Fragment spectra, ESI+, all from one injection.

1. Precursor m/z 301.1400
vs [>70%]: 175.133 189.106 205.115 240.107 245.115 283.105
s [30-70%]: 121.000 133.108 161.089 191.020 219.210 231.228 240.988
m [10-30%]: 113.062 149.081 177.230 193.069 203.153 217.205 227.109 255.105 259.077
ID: Best ion formula, uncertain: C16H22NaO4+. A better scan would help confirm this. Much of the strong signal is not assigned to this ion. tR 29.1 min.

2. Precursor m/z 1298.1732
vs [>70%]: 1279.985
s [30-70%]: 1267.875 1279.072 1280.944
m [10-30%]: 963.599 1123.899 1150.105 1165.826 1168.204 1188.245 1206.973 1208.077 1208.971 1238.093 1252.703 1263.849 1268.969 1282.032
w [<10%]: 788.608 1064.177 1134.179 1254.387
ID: Best ion formula, uncertain: C90H153O4+. This ion alone may not settle the call. tR 29.1 min.

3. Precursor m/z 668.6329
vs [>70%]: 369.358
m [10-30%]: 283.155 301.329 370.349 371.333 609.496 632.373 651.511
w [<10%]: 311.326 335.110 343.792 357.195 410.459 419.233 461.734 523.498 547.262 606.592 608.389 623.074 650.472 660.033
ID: Ion formula C45H82NO2+; adduct and structure open. tR 29.1 min.

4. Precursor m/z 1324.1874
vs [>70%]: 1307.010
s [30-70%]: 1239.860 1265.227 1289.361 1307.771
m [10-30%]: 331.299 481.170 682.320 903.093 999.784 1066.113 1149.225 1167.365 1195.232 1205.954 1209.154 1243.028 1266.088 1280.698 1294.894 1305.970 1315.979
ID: Ion formula C90H156NaO4+; adduct and structure open. This ion alone may not settle the call. Much of the strong signal is not assigned to this ion. tR 29.2 min.

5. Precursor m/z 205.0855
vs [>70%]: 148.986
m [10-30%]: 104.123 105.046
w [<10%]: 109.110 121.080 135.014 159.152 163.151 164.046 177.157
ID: Ion formula C12H13O3+; adduct and structure open. A better scan would help confirm this. Much of the strong signal is not assigned to this ion. tR 29.2 min.

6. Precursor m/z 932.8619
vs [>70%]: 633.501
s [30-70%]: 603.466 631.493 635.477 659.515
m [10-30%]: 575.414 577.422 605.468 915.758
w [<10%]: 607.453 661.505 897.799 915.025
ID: Best ion formula, uncertain: C59H114NO6+. Much of the strong signal is not assigned to this ion. tR 29.3 min.

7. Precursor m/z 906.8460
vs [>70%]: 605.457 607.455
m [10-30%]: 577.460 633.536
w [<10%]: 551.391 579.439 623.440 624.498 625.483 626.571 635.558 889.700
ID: Best ion formula, uncertain: C57H112NO6+. Much of the strong signal is not assigned to this ion. tR 29.4 min.

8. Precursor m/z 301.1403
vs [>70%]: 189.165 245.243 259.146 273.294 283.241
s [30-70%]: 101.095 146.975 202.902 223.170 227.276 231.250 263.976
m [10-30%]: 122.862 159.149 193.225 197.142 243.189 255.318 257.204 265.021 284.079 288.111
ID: Best ion formula, uncertain: C16H22NaO4+. A better scan would help confirm this. tR 29.5 min.

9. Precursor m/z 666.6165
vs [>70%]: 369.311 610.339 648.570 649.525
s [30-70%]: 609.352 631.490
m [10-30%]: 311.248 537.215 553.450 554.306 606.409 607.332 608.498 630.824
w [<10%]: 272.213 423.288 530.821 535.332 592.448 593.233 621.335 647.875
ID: Best ion formula, uncertain: C45H80NO2+. A better scan would help confirm this. Much of the strong signal is not assigned to this ion. tR 29.6 min.

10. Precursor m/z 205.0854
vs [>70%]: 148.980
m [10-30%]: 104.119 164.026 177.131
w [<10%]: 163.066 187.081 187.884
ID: Ion formula C12H13O3+; adduct and structure open. A better scan would help confirm this. Much of the strong signal is not assigned to this ion. tR 29.7 min.

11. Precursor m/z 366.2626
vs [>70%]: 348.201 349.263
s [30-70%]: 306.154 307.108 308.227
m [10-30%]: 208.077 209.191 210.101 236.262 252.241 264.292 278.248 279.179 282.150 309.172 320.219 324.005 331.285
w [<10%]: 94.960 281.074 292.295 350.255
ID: Best ion formula, uncertain: C21H36NO4+. A better scan would help confirm this. Much of the strong signal is not assigned to this ion. tR 29.8 min.

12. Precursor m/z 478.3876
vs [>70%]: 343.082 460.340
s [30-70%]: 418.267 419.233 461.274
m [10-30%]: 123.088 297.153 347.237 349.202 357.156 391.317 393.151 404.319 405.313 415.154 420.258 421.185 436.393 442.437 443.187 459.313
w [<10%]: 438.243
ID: Best ion formula, uncertain: C29H52NO4+. A better scan would help confirm this. Much of the strong signal is not assigned to this ion. tR 29.8 min.

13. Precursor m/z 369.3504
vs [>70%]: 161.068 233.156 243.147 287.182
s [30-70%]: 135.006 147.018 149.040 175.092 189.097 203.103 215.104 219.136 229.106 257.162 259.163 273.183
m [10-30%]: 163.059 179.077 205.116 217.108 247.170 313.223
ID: Ion formula C27H45+; adduct and structure open. A better scan would help confirm this. Much of the strong signal is not assigned to this ion. tR 29.9 min.

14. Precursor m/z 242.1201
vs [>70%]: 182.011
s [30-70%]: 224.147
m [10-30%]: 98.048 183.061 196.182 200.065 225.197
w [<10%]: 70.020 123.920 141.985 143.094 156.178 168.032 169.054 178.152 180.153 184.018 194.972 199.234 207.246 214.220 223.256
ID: Best ion formula, uncertain: C12H20NO2S+. A better scan would help confirm this. Much of the strong signal is not assigned to this ion. tR 29.9 min.

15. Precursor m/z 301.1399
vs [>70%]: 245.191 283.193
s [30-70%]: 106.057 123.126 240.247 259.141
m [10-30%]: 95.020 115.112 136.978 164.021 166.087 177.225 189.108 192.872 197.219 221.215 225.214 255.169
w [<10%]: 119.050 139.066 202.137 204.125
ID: Best ion formula, uncertain: C16H22NaO4+. A better scan would help confirm this. tR 30.3 min.

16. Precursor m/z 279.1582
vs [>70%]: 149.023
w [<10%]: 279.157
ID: Ion C16H23O4+, likely [M+H]+ of C16H22O4; structure open. Class: Benzene and substituted derivatives. (p = 0.77). tR 30.3 min.
Structure candidates for C16H22O4 [M+H]+, most likely first: 27% Dibutyl phthalate, CCCCOC(=O)c1ccccc1C(=O)OCCCC; 5% Diisobutyl phthalate, CC(C)COC(=O)c1ccccc1C(=O)OCC(C)C; 5% Octyl hydrogen phthalate, CCCCCCCCOC(=O)c1ccccc1C(=O)O; 63% other
Assigned peaks: 279.157 precursor; 149.023 C8H5O3+

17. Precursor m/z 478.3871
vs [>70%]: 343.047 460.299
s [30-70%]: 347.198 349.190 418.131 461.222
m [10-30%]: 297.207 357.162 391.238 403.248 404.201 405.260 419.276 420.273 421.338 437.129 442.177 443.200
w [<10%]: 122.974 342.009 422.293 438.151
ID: Best ion formula, uncertain: C29H52NO4+. A better scan would help confirm this. Much of the strong signal is not assigned to this ion. tR 30.4 min.

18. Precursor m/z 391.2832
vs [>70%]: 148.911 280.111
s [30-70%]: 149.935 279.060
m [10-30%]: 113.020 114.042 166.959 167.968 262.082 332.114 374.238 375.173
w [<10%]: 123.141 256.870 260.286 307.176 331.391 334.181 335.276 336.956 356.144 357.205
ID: Best ion formula, uncertain: C24H39O4+. A better scan would help confirm this. Much of the strong signal is not assigned to this ion. tR 30.5 min.

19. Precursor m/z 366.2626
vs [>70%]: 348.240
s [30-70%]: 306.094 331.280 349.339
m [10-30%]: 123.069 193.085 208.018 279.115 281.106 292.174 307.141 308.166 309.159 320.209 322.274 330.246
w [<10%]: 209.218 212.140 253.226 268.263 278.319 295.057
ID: Ion formula C21H36NO4+; adduct and structure open. A better scan would help confirm this. Much of the strong signal is not assigned to this ion. tR 30.5 min.

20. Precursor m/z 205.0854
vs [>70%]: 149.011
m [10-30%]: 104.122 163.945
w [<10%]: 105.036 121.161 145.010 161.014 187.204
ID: Best ion formula, uncertain: C12H13O3+. A better scan would help confirm this. Much of the strong signal is not assigned to this ion. tR 30.7 min.

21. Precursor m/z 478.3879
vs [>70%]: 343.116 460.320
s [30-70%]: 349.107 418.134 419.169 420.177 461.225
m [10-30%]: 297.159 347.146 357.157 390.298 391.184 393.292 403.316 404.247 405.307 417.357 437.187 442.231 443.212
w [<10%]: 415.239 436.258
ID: Best ion formula, uncertain: C29H52NO4+. A better scan would help confirm this. Much of the strong signal is not assigned to this ion. tR 30.8 min.

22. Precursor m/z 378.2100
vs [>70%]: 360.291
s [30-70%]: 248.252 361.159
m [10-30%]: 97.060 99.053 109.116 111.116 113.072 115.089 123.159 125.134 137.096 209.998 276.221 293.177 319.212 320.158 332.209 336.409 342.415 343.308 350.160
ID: Best ion formula, uncertain: C17H32NO8+. A better scan would help confirm this. Much of the strong signal is not assigned to this ion. tR 31.1 min.

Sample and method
Organism: Homo sapiens
MS platform: LTQ Velos ETD
Study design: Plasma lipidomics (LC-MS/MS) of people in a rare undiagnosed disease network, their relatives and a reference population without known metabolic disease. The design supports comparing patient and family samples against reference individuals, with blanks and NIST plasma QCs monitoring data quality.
This injection: material: blood plasma; clinical group: undiagnosed disease network participant (proband or relative); method: LC-MS/MS lipidomics positive mode
Dataset: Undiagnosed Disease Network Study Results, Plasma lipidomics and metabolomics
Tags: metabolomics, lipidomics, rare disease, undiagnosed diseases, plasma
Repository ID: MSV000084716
